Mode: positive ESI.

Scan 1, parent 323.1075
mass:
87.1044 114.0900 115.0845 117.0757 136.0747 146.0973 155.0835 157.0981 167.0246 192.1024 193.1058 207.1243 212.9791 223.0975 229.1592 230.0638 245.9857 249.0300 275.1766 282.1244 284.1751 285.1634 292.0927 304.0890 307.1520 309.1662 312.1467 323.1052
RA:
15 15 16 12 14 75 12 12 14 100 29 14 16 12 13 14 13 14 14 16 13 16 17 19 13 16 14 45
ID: Small ions: 157.0981 C7H13N2O2+, 146.0973 C10H12N+. No formula scored well. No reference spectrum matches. RT = 215 s

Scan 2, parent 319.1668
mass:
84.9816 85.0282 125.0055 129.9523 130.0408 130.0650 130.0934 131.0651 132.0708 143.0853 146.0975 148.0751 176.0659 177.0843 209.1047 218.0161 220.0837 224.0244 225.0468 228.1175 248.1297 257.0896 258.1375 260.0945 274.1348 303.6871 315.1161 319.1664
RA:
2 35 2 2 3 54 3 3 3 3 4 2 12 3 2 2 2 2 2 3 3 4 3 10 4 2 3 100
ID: Losses from the precursor: C3H9N to 260.0945. Small ions: 146.0975 C10H12N+, 130.0650 C9H8N+, 85.0282 C4H5O2+. No formula scored well. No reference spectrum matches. RT = 221 s

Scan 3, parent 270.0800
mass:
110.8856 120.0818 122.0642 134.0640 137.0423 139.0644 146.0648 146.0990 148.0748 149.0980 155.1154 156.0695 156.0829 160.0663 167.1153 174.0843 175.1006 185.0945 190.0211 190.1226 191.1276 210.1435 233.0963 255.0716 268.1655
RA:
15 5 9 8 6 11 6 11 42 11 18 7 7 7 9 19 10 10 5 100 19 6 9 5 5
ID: Ion formula probably C12H16NO4S+. This scan alone may not settle the call. RT = 223 s

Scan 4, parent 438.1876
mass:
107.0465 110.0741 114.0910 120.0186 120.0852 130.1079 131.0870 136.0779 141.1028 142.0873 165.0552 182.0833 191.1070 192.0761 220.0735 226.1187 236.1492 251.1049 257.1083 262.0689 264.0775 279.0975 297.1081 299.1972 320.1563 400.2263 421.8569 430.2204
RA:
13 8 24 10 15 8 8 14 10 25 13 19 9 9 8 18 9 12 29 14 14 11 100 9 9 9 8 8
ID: Small ions: 142.0873 C7H12NO2+, 131.0870 C10H11+. No formula scored well. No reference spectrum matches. RT = 224 s

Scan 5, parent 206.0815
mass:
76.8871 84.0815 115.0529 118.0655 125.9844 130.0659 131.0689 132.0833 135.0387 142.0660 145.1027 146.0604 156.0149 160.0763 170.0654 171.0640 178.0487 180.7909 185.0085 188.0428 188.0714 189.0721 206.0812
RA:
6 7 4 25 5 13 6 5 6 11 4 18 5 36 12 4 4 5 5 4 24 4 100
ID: Likely Indolelactic acid, O=C(O)C(O)Cc1c[nH]c2ccccc12 or a close isomer (C11H11NO3, [M+H]+). RT = 232 s.
Possible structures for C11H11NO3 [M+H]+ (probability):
- Indolelactic acid, O=C(O)C(O)Cc1c[nH]c2ccccc12 (0.42)
- other (0.58)
Assigned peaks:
- 118.0655: C8H8N+ loss of C3H4O3
- 130.0659: C9H8N+ loss of C2H4O3
- 142.0660: C10H8N+ loss of CH2O2 + H2O
- 146.0604: C9H8NO+ loss of C2H4O2
- 160.0763: C10H10NO+ loss of CH2O2
- 188.0714: C11H10NO2+ loss of H2O
- 206.0812: C11H12NO3+ (precursor)

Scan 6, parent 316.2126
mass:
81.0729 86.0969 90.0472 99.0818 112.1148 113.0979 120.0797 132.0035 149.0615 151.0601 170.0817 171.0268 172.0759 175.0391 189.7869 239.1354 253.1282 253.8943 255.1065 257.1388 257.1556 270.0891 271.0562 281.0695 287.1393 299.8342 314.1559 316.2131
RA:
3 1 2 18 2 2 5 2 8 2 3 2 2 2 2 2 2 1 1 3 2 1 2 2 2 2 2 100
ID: C16H30NO5+; most likely C16H29NO5 as [M+H]+. No structure assigned. RT = 235 s

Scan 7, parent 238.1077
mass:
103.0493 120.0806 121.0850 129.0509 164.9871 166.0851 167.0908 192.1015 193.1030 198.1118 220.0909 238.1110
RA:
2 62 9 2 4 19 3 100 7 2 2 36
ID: Ion formula C12H16NO4+; adduct and structure open. Another ion of the same compound would help confirm this. RT = 236 s

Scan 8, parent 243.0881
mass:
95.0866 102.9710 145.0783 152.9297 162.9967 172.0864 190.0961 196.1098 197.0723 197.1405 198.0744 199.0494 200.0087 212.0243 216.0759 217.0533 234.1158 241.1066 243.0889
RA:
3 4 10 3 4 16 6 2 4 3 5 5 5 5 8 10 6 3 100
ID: Ion formula probably C12H11N4O2+. RT = 257 s

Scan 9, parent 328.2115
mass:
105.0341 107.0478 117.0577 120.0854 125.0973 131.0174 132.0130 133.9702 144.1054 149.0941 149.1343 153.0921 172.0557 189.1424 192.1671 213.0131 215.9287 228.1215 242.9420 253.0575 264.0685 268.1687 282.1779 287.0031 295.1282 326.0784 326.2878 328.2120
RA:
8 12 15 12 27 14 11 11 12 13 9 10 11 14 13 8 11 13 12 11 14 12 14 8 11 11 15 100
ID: Small ions: 125.0973 C8H13O+. No formula scored well. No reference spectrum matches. RT = 261 s

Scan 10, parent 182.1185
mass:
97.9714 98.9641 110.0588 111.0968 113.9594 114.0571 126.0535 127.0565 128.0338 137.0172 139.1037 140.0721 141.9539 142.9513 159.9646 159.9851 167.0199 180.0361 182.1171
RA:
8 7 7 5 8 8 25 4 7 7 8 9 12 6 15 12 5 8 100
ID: Ion formula C10H16NO2+; adduct and structure open. May be an in-source fragment. RT = 263 s

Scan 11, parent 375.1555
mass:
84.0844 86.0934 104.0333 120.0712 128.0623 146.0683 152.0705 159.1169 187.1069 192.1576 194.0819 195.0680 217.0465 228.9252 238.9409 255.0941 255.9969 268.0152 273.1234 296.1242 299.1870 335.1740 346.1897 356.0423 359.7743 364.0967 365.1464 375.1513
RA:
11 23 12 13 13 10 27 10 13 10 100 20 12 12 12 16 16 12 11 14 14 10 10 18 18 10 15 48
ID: Ion formula probably C19H23N2O6+. RT = 265 s

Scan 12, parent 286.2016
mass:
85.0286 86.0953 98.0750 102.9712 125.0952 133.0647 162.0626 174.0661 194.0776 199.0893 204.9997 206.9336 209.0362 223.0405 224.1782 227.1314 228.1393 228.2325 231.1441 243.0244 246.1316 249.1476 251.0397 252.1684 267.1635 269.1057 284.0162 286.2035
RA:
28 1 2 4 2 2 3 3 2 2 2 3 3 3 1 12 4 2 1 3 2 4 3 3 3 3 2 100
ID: Ion formula C15H28NO4+; adduct and structure open. RT = 274 s

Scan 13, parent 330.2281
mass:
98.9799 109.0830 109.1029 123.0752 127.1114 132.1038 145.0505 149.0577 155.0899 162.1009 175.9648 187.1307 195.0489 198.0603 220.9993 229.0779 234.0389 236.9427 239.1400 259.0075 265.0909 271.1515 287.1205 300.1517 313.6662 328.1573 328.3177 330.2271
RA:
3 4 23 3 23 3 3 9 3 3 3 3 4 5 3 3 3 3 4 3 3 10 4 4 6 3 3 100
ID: Ion formula C17H32NO5+; adduct and structure open. This scan alone may not settle the call. RT = 277 s

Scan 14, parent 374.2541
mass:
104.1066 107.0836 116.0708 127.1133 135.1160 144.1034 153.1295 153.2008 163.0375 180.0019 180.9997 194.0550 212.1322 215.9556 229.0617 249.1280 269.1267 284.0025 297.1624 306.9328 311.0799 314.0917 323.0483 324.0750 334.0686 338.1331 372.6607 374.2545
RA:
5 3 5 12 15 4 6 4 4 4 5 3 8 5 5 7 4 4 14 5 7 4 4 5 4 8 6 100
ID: Small ions: 144.1034 C7H14NO2+, 116.0708 C5H10NO2+, 104.1066 C5H14NO+. No formula scored well. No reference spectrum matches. RT = 286 s

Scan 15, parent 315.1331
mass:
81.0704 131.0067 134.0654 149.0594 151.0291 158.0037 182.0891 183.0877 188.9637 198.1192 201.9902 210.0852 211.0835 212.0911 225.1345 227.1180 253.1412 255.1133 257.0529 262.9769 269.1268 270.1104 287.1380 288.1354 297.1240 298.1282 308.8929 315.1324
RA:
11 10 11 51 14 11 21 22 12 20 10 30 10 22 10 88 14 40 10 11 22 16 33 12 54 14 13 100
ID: Losses from the precursor: H2O to 297.1240, CO to 287.1380, C2H4O2 to 255.1133. Small ions: 81.0704 C6H9+. No formula scored well. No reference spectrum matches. RT = 291 s

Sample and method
Organism or sample type: Mus musculus
Acquired on: Bruker impact HD (Q-TOF)
Material: placenta
Time: embryonic day 17.5
Data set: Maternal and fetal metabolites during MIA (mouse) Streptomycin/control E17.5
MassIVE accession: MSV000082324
